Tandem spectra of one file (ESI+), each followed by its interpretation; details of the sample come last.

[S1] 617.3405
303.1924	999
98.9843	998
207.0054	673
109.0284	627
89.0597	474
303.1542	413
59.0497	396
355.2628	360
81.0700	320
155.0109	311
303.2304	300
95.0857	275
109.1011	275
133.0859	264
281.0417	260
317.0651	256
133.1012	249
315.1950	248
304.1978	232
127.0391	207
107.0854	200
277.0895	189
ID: Fragments with one fitting formula: 109.1011 C8H13+, 95.0857 C7H11+, 89.0597 C4H9O2+, 81.0700 C6H9+, 59.0497 C3H7O+. Formula: undetermined. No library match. Elutes at 306 s.

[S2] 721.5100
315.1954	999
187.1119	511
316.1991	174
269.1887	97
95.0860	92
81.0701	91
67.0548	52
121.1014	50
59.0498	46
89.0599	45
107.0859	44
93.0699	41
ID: Fragments with one fitting formula: 121.1014 C9H13+, 95.0860 C7H11+, 81.0701 C6H9+, 67.0548 C5H7+. Formula: undetermined. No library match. Elutes at 307 s.

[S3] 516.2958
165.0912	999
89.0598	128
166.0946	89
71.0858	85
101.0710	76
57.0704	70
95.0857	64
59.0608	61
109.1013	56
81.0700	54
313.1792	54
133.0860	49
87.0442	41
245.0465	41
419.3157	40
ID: Fragments with one fitting formula: 101.0710 C4H9N2O+, 95.0857 C7H11+, 89.0598 C4H9O2+, 71.0858 C5H11+, 57.0704 C4H9+. Formula: undetermined. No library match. Elutes at 322 s.

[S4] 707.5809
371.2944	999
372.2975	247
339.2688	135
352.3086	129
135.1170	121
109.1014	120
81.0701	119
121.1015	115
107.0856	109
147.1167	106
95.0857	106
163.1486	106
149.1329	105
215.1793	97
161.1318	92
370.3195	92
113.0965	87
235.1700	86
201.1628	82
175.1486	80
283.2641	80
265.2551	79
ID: Fragments with one fitting formula: 135.1170 C10H15+, 121.1015 C9H13+, 109.1014 C8H13+, 107.0856 C8H11+, 81.0701 C6H9+. Formula: undetermined. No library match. Elutes at 324 s.

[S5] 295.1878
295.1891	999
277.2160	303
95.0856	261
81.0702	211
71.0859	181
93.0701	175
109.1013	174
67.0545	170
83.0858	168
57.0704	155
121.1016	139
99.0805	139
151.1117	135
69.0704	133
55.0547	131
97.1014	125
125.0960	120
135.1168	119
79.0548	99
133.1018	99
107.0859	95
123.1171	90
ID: Ion formula probably C17H27O4+. Elutes at 326 s.

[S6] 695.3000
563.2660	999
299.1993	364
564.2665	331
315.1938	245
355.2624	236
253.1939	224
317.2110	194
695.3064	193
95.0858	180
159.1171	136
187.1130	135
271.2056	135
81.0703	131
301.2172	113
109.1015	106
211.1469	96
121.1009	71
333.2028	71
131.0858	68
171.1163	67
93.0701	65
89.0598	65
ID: Fragments with one fitting formula: 159.1171 C12H15+, 121.1009 C9H13+, 109.1015 C8H13+, 95.0858 C7H11+, 81.0703 C6H9+. Formula: undetermined. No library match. Elutes at 329 s.

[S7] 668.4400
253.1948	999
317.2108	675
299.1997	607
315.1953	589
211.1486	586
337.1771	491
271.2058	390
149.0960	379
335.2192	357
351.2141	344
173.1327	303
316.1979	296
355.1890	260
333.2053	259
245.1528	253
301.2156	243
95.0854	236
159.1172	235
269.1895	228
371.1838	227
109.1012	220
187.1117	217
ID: Fragments with one fitting formula: 173.1327 C13H17+, 159.1172 C12H15+, 109.1012 C8H13+, 95.0854 C7H11+. Formula: undetermined. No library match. Elutes at 334 s.

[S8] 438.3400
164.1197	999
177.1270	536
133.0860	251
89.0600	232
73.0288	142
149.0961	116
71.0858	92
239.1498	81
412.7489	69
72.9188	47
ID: Fragments with one fitting formula: 89.0600 C4H9O2+, 73.0288 C3H5O2+, 71.0858 C5H11+. Tentative formulas, best first: C22H48NO7+ (score 0.26, explains 89%). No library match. Elutes at 373 s.

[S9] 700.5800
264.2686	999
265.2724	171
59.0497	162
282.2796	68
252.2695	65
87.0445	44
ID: Fragments with one fitting formula: 59.0497 C3H7O+. Tentative formulas, best first: C44H79NO3P+ (score 0.13, explains 58%). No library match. Elutes at 390 s.

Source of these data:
Species: Rattus norvegicus
Instrument: Q Exactive
Study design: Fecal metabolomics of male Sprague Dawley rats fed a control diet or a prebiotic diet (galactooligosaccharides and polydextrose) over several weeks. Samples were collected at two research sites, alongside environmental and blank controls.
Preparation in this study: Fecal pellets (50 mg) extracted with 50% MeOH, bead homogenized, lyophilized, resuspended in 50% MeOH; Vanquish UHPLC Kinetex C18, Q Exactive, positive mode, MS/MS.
Material: feces
Data set: ONR RatStudy
